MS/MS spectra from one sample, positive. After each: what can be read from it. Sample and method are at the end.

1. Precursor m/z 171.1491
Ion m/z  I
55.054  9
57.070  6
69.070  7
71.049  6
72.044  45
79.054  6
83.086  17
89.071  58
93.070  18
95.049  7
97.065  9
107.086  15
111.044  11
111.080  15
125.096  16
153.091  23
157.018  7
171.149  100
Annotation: Tentatively 3-Cyclohexyl-1,1-dimethylurea, CN(C)C(=O)NC1CCCCC1 or a related isomer (C9H18N2O, [M+H]+). Confidence 0.54. Eluted at 6.7 min.
Chance of each structure for C9H18N2O [M+H]+: 3-Cyclohexyl-1,1-dimethylurea, CN(C)C(=O)NC1CCCCC1, p=0.18; something else, p=0.82
Assigned peaks: 171.149 C9H19N2O+ precursor; 125.096 C8H13O+ (loss of CH6N2); 111.080 C7H11O+ (loss of C2H8N2); 107.086 C8H11+ (loss of CH8N2O); 97.065 C6H9O+ (loss of C3H10N2); 93.070 C7H9+ (loss of C2H10N2O); 89.071 C3H9N2O+ (loss of C6H10); 83.086 C6H11+ (loss of C3H8N2O); 79.054 C6H7+ (loss of C3H12N2O); 72.044 C3H6NO+ (loss of C6H13N); 71.049 C4H7O+ (loss of C5H12N2); 69.070 C5H9+ (loss of C4H10N2O); 57.070 C4H9+ (loss of C5H10N2O); 55.054 C4H7+ (loss of C5H12N2O)

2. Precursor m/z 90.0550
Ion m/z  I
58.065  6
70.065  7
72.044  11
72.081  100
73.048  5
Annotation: Composition C3H8NO2+; not identified further. Eluted at 6.7 min.

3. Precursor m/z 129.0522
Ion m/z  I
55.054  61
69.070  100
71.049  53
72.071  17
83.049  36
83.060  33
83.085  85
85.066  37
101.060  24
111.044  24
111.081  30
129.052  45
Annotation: Best ion formula, uncertain: C4H10NaO3+. Eluted at 6.7 min.

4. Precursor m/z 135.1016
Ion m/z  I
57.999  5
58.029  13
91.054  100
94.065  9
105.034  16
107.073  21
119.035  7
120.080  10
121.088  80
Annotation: Composition C6H15O3+; not identified further. This scan alone may not settle the call. Some main peaks are unassigned, so the spectrum may be mixed. Eluted at 6.7 min.

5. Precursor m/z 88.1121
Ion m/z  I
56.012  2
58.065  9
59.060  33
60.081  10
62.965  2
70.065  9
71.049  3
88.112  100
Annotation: Ion C5H14N+, likely [M+H]+ of C5H13N; structure open. Eluted at 6.7 min.

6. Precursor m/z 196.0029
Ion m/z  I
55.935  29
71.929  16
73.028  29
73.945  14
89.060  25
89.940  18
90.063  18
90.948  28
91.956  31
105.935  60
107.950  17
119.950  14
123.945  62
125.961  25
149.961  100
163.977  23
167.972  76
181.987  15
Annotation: Likely inorganic or metal-containing ion. Confidence 0.80. Eluted at 6.7 min.

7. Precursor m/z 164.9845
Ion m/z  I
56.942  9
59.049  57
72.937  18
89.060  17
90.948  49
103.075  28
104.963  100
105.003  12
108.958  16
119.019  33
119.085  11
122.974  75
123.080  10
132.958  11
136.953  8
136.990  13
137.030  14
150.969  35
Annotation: Reads as iron adduct ion (FeC3H9O4+). Confidence 0.97. Eluted at 6.8 min.

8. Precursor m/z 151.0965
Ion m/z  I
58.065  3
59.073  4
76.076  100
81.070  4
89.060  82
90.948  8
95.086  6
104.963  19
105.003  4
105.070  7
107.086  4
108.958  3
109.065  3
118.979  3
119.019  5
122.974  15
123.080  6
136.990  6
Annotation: Ion C6H15O4+, likely [M+H]+ of C6H14O4; structure open. Some main peaks are unassigned, so the spectrum may be mixed. Eluted at 6.8 min.

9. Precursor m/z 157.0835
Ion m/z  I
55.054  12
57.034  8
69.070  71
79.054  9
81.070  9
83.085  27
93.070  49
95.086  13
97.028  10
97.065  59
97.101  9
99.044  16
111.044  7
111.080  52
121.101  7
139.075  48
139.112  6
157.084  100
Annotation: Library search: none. No formula scored well. Small ions: 111.044 C6H7O2+, 99.044 C5H7O2+, 97.028 C5H5O2+. Eluted at 6.8 min.

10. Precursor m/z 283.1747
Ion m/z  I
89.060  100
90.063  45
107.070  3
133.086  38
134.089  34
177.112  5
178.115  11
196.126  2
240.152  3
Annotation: Likely Hexaethylene glycol, OCCOCCOCCOCCOCCOCCO (C12H26O7, [M+H]+). Likely class: Organooxygen compounds. Confidence 0.88. Eluted at 6.8 min.
Chance of each structure for C12H26O7 [M+H]+: Hexaethylene glycol, OCCOCCOCCOCCOCCOCCO, p=0.88; something else, p=0.12
Assigned peaks: 177.112 C8H17O4+ (loss of C4H10O3); 133.086 C6H13O3+ (loss of C6H14O4); 89.060 C4H9O2+ (loss of C8H18O5)

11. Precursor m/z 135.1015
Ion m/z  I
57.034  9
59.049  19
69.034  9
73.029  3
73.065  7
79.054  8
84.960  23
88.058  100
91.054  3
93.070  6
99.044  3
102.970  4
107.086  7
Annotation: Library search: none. No formula scored well. Small ions: 73.065 C4H9O+, 59.049 C3H7O+. Eluted at 6.8 min.

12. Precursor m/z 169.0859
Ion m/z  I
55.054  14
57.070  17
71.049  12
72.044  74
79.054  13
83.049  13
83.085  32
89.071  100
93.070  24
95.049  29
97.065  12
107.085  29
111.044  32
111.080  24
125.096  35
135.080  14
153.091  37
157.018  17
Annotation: Ion C9H13O3+, likely [M+H]+ of C9H12O3; structure open. Confidence 0.77. Eluted at 6.8 min.
Assigned peaks: 125.096 C8H13O+ (loss of CO2); 111.080 C7H11O+ (loss of C2H2O2); 111.044 C6H7O2+ (loss of C3H6O); 107.085 C8H11+ (loss of CH2O3); 97.065 C6H9O+ (loss of C3H4O2); 95.049 C6H7O+ (loss of C3H6O2); 93.070 C7H9+ (loss of C2H4O3); 83.085 C6H11+ (loss of C3H2O3); 83.049 C5H7O+ (loss of C4H6O2); 79.054 C6H7+ (loss of C3H6O3); 71.049 C4H7O+ (loss of C5H6O2); 57.070 C4H9+ (loss of C5H4O3); 55.054 C4H7+ (loss of C5H6O3)

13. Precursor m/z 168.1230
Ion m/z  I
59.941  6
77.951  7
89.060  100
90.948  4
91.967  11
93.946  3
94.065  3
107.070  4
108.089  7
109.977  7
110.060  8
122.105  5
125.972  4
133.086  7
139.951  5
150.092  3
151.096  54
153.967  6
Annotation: [M+NH4]+ of C6H14O4; best candidate, uncertain: Triethylene glycol, OCCOCCOCCO. Likely class: Organooxygen compounds. Confidence 0.51. Eluted at 6.8 min.
Chance of each structure for C6H14O4 [M+NH4]+: Triethylene glycol, OCCOCCOCCO, p=0.51; something else, p=0.49
Assigned peaks: 151.096 C6H15O4+ (loss of NH3); 133.086 C6H13O3+ (loss of H2O + NH3); 107.070 C4H11O3+ (loss of C2H7NO); 89.060 C4H9O2+ (loss of C2H9NO2)

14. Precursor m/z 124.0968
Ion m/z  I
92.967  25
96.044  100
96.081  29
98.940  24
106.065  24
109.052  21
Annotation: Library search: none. No formula scored well. Eluted at 6.9 min.

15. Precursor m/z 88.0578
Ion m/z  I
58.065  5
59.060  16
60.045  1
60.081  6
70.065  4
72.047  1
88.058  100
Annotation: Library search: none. No formula scored well. Eluted at 6.9 min.

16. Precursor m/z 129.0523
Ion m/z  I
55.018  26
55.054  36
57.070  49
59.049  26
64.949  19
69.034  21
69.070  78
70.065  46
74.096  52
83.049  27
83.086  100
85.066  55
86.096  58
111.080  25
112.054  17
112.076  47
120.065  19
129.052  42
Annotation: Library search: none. No formula scored well. Small ions: 59.049 C3H7O+, 57.070 C4H9+, 55.018 C3H3O+. Eluted at 6.9 min.

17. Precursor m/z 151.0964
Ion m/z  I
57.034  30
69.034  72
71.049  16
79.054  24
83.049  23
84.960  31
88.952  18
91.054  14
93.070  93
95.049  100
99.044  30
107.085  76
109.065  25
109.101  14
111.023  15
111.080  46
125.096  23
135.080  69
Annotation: Ion C6H15O4+, likely [M+H]+ of C6H14O4; structure open. Some main peaks are unassigned, so the spectrum may be mixed. Eluted at 6.9 min.

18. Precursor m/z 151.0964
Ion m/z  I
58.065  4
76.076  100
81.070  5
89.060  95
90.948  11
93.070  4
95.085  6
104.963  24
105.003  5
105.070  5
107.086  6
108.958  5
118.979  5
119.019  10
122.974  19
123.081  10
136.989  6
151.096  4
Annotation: Ion C6H15O4+, likely [M+H]+ of C6H14O4; structure open. Some main peaks are unassigned, so the spectrum may be mixed. Eluted at 6.9 min.

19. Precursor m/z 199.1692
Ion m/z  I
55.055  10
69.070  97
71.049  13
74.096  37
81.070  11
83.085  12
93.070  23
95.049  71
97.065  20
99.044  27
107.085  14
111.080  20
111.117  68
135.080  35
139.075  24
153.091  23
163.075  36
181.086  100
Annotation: Composition C12H23O2+; not identified further. Confidence 1.00. Eluted at 7.0 min.
Assigned peaks: 111.117 C8H15+ (loss of C4H8O2); 111.080 C7H11O+ (loss of C5H12O); 107.085 C8H11+ (loss of C4H12O2); 99.044 C5H7O2+ (loss of C7H16); 97.065 C6H9O+ (loss of C6H14O); 95.049 C6H7O+ (loss of C6H16O); 93.070 C7H9+ (loss of C5H14O2); 83.085 C6H11+ (loss of C6H12O2); 81.070 C6H9+ (loss of C6H14O2); 71.049 C4H7O+ (loss of C8H16O); 69.070 C5H9+ (loss of C7H14O2); 55.055 C4H7+ (loss of C8H16O2)

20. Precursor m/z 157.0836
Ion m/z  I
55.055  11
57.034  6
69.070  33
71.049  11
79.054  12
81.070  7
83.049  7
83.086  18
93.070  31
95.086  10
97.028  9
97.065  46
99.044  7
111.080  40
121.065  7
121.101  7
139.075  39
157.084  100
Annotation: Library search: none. No formula scored well. Small ions: 99.044 C5H7O2+, 97.028 C5H5O2+, 83.049 C5H7O+. Eluted at 7.0 min.

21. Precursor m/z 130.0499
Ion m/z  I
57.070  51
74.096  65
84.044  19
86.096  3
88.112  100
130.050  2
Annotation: Ion C5H8NO3+, likely [M+H]+ of C5H7NO3; structure open. Eluted at 7.0 min.

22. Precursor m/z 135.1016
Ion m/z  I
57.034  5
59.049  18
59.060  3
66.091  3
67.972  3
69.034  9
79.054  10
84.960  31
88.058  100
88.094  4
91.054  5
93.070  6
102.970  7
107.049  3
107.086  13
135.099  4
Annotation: Ion C6H15O3+, likely [M+H]+ of C6H14O3; structure open. Some main peaks are unassigned, so the spectrum may be mixed. Eluted at 7.0 min.

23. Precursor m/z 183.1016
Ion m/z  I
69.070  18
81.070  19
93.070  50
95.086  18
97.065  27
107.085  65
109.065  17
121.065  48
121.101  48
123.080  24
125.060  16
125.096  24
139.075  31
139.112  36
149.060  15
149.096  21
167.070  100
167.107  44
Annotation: Ion C10H15O3+, likely [M+H]+ of C10H14O3; structure open. Confidence 0.76. Eluted at 7.0 min.
Assigned peaks: 167.070 C9H11O3+ (loss of CH4); 149.060 C9H9O2+ (loss of CH6O); 139.112 C9H15O+ (loss of CO2); 139.075 C8H11O2+ (loss of C2H4O); 125.096 C8H13O+ (loss of C2H2O2); 125.060 C7H9O2+ (loss of C3H6O); 123.080 C8H11O+ (loss of C2H4O2); 121.101 C9H13+ (loss of CH2O3); 121.065 C8H9O+ (loss of C2H6O2); 109.065 C7H9O+ (loss of C3H6O2); 107.085 C8H11+ (loss of C2H4O3); 97.065 C6H9O+ (loss of C4H6O2); 95.086 C7H11+ (loss of C3H4O3); 93.070 C7H9+ (loss of C3H6O3); 81.070 C6H9+ (loss of C4H6O3); 69.070 C5H9+ (loss of C5H6O3)

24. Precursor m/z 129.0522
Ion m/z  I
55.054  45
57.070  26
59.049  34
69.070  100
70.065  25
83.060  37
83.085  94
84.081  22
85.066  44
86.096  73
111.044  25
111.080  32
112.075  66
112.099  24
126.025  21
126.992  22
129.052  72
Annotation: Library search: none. No formula scored well. Small ions: 83.060 C4H7N2+, 59.049 C3H7O+, 57.070 C4H9+. Eluted at 7.1 min.

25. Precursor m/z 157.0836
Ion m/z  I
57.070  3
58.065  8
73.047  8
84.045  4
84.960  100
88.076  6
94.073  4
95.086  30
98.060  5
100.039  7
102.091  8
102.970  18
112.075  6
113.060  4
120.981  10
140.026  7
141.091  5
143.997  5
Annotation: Composition C6H14NaO3+; not identified further. This ion alone may not settle the call. Some main peaks are unassigned, so the spectrum may be mixed. Eluted at 7.1 min.

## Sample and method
Mass spectrometer: Q Exactive HF
Run type: pooled QC
Method: reverse phase, positive mode, data dependent acquisition, Q Exactive HF
Study: Komagataella phaffii metabolites RP MeOH
